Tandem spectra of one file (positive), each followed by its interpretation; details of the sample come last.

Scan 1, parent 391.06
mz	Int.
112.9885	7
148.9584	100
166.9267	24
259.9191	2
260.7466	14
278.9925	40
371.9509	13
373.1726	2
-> Reads as inorganic or metal-containing ion. It comes off at 0.1 min.

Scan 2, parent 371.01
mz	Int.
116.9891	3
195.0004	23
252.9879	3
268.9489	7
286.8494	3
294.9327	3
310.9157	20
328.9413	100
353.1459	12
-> Reads as inorganic or metal-containing ion. It comes off at 0.3 min.

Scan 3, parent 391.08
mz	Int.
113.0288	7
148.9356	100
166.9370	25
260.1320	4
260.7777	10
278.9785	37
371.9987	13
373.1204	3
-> Reads as inorganic or metal-containing ion. It comes off at 0.3 min.

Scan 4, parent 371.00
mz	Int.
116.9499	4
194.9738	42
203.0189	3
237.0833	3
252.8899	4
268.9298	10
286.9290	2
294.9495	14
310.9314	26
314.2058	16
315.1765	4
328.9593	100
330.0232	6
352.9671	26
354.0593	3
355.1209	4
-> Reads as inorganic or metal-containing ion. It comes off at 0.8 min.

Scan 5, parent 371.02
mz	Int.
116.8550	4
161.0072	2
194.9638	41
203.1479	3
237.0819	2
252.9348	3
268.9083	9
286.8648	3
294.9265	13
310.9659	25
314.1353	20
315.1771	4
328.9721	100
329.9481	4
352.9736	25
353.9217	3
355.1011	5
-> Reads as inorganic or metal-containing ion. It comes off at 0.9 min.

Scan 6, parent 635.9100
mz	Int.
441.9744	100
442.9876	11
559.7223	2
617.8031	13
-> Reads as inorganic or metal-containing ion. It comes off at 1.0 min.

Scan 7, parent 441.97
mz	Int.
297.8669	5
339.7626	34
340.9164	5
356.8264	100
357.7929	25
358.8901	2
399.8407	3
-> Reads as inorganic or metal-containing ion. It comes off at 1.0 min.

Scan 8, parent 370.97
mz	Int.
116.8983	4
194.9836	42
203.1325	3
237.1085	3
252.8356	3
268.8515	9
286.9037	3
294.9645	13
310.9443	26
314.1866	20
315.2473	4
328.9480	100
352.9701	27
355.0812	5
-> Reads as inorganic or metal-containing ion. It comes off at 0.5 min.

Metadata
Study organism: Uncultured marine microbial community
Mass spectrometer: LTQ
Material: marine particulate organic matter
Setting: water column depth 140 m
Method: positive ionization, LTQ
Extract: intact polar lipids
Data set: Intact Polar Lipids from Marine Particulate Org Surface
Accession: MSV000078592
